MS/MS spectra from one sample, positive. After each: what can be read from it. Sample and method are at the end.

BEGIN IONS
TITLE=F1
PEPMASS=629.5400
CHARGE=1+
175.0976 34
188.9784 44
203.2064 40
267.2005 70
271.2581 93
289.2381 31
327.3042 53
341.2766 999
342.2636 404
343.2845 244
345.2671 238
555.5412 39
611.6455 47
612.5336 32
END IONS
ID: Candidate ion formulas, none certain: C36H73N2O6+ (52% of fragment height). Observed at 84.7 min.

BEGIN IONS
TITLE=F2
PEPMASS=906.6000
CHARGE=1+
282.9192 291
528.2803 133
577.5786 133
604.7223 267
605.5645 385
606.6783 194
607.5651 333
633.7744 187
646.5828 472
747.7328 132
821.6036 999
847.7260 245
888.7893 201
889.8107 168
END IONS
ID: Tentative composition C47H89NO13P+. Another ion of the same compound would help confirm this. Observed at 84.8 min.

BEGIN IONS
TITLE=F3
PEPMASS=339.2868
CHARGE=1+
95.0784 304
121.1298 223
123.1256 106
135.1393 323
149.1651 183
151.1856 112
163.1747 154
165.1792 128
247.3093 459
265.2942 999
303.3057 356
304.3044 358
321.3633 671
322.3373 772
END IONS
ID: Ion formula C21H39O3+; adduct and structure open. This scan alone may not settle the call. Some main peaks are unassigned, so the spectrum may be mixed. Observed at 84.8 min.

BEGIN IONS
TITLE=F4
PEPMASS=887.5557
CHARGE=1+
265.0474 38
282.9625 625
341.3359 34
605.6792 448
627.5685 999 C42H75O3+
628.6110 34
869.7169 44
END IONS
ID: A weak lead: PI 38:4, C47H83O13P, [M+H]+. This scan alone may not settle the call. Observed at 84.9 min.

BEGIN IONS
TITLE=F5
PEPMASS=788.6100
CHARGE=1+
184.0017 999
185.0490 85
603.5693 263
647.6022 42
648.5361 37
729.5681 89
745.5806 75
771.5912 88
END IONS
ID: Tentative composition C44H87NO8P+. Observed at 85.0 min.

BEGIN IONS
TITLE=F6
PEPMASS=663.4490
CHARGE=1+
95.0853 32
166.0010 40
167.8127 34
172.9564 31
189.8266 36
438.4051 37
439.1999 166 C26H32O4P+
446.0958 33
495.2613 999 C30H40O4P+
551.3239 512 C34H48O4P+
583.9559 31
607.3787 79
END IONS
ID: [M+H]+ of C42H63O4P; probably Tris(2,4-di-tert-butylphenyl)phosphate, CC(C)(C)c1ccc(OP(=O)(Oc2ccc(C(C)(C)C)cc2C(C)(C)C)Oc2ccc(C(C)(C)C)cc2C(C)(C)C)c(C(C)(C)C)c1 or a near isomer. Class: Organic phosphoric acids and derivatives. Observed at 85.1 min.
Candidates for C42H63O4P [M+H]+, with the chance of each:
  Tris(2,4-di-tert-butylphenyl)phosphate, CC(C)(C)c1ccc(OP(=O)(Oc2ccc(C(C)(C)C)cc2C(C)(C)C)Oc2ccc(C(C)(C)C)cc2C(C)(C)C)c(C(C)(C)C)c1 0.43
  tris(3,5-ditert-butylphenyl) phosphate, CC(C)(C)c1cc(OP(=O)(Oc2cc(C(C)(C)C)cc(C(C)(C)C)c2)Oc2cc(C(C)(C)C)cc(C(C)(C)C)c2)cc(C(C)(C)C)c1 0.04
  something else 0.53

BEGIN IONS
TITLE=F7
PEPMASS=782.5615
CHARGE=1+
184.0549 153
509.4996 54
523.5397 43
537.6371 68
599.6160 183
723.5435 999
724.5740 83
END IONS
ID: Ion formula C42H82NNaO8P+; adduct and structure open. This scan alone may not settle the call. Some main peaks are unassigned, so the spectrum may be mixed. Observed at 85.2 min.

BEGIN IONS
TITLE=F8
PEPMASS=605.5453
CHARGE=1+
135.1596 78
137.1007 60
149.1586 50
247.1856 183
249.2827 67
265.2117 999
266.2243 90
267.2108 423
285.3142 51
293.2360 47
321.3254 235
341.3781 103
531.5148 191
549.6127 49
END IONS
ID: Ion formula C39H73O4+; adduct and structure open. This scan alone may not settle the call. Observed at 85.5 min.

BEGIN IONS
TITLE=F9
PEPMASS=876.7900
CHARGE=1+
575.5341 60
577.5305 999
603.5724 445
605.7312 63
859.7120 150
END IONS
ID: Ion formula C55H106NO6+; adduct and structure open. This scan alone may not settle the call. Observed at 85.6 min.

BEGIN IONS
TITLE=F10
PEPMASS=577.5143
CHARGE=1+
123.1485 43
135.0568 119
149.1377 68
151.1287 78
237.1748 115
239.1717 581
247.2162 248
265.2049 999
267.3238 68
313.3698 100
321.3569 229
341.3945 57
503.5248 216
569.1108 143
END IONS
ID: Ion formula C37H69O4+; adduct and structure open. This scan alone may not settle the call. Observed at 85.6 min.

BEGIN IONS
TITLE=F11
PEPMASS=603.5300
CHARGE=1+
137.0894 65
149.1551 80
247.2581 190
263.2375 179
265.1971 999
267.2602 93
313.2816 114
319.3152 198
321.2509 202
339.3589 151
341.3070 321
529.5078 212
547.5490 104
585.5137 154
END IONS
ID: Tentative composition C39H71O4+. Observed at 85.7 min.

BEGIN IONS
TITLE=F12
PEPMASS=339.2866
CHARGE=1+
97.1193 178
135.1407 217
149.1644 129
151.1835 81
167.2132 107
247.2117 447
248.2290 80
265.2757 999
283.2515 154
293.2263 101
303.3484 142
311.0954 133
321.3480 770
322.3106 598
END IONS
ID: Ion formula C21H39O3+; adduct and structure open. This scan alone may not settle the call. Some main peaks are unassigned, so the spectrum may be mixed. Observed at 85.9 min.

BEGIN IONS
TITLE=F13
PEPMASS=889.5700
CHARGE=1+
283.0101 843
284.0161 228
285.0343 109
505.4932 253
590.6378 423
604.5706 97
618.7377 98
629.5670 999 C38H77O6+
630.3875 119
639.4270 88
758.6705 640
829.6201 113
871.5056 263
872.7126 169
END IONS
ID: A weak lead: PI 36:0, C45H87O13P, [M+Na]+. Observed at 85.9 min.

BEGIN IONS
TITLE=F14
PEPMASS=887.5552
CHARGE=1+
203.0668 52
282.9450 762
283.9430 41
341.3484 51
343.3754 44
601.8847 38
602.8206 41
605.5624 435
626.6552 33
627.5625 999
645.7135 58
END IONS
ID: Tentative composition C47H84O13P+. This scan alone may not settle the call. Observed at 86.0 min.

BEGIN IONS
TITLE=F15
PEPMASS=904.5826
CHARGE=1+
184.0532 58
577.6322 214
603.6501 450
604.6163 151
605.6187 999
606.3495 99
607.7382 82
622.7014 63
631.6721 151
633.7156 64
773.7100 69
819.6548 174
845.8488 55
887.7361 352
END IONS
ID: A weak lead: PI 38:4, C47H83O13P, [M+NH4]+. Observed at 86.0 min.

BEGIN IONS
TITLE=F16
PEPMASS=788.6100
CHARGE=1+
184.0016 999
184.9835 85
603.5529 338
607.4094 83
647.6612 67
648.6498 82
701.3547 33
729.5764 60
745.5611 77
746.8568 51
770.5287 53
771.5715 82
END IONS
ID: Tentative composition C44H87NO8P+. This scan alone may not settle the call. Observed at 86.1 min.

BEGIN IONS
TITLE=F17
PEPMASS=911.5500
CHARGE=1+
283.0243 324
627.5261 38
629.5385 215
649.5576 76 C37H77O8+
650.6178 102
651.5566 999
669.7124 46
END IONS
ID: A weak lead: PI 38:3, C47H85O13P, [M+Na]+. This scan alone may not settle the call. Observed at 86.1 min.

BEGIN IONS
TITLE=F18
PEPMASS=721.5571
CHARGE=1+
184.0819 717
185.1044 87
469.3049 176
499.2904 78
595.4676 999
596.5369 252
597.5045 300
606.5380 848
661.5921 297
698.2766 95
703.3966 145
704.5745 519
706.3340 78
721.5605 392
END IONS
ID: Tentative composition C42H78N2O5P+. This scan alone may not settle the call. Observed at 86.3 min.

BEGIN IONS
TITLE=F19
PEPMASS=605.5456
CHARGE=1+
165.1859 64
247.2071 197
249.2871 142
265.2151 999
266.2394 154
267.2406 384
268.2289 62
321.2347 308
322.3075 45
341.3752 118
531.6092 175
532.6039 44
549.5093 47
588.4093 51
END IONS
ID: Tentative composition C39H73O4+. Observed at 86.6 min.

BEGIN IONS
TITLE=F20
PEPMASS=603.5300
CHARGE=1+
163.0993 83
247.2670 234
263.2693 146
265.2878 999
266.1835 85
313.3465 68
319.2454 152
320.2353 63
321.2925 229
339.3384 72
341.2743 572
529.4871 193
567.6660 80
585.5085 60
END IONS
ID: Tentative composition C39H71O4+. Observed at 86.8 min.

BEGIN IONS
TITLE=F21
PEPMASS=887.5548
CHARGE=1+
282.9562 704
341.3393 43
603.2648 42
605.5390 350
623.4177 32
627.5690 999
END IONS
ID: Tentative composition C47H84O13P+. This scan alone may not settle the call. Observed at 87.1 min.

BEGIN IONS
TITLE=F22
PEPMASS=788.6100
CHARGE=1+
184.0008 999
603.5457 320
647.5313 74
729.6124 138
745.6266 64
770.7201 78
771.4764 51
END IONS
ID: Tentative composition C44H87NO8P+. Observed at 87.1 min.

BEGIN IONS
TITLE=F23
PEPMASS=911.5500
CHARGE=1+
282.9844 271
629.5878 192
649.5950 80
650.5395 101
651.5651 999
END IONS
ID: A weak lead: PI 38:3, C47H85O13P, [M+Na]+. This scan alone may not settle the call. Observed at 87.2 min.

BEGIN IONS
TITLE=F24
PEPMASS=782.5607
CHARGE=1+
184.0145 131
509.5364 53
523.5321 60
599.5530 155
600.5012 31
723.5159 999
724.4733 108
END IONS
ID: Ion formula C42H82NNaO8P+; adduct and structure open. This scan alone may not settle the call. Observed at 87.4 min.

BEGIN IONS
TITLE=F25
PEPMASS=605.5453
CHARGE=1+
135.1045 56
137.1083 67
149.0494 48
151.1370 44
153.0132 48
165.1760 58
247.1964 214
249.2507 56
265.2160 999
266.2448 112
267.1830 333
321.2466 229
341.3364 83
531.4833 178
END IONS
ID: Ion formula C39H73O4+; adduct and structure open. This scan alone may not settle the call. Observed at 87.7 min.

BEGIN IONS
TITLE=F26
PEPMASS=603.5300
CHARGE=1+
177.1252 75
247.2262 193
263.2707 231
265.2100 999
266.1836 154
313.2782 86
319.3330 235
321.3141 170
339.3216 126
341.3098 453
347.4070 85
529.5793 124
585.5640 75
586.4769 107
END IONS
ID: Tentative composition C39H71O4+. Observed at 87.8 min.

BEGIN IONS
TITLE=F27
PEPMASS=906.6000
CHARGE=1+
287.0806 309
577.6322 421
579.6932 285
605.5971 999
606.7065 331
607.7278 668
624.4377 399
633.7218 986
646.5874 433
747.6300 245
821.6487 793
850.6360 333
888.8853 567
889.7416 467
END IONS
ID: Tentative composition C47H89NO13P+. Another ion of the same compound would help confirm this. Some main peaks are unassigned, so the spectrum may be mixed. Observed at 88.1 min.

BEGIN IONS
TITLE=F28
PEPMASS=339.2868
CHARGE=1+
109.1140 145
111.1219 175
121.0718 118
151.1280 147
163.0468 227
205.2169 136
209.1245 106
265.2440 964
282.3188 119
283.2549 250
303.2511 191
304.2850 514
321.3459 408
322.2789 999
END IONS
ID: Ion formula C21H39O3+; adduct and structure open. This scan alone may not settle the call. Some main peaks are unassigned, so the spectrum may be mixed. Observed at 88.1 min.

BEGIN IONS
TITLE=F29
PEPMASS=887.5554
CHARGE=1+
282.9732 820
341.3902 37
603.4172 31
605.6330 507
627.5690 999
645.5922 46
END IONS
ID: Tentative composition C47H84O13P+. This scan alone may not settle the call. Observed at 88.2 min.

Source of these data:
Sample origin: Homo sapiens
Mass spectrometer: LTQ Orbitrap Velos
Preparation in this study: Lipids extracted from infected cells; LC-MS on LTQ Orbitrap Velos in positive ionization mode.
Sample: treatment: mock infection; method: lipidomics, positive ionization, LTQ Orbitrap Velos; strain: 2B4; material: cells; dose: MOI 5; time: 36 h post-infection
Data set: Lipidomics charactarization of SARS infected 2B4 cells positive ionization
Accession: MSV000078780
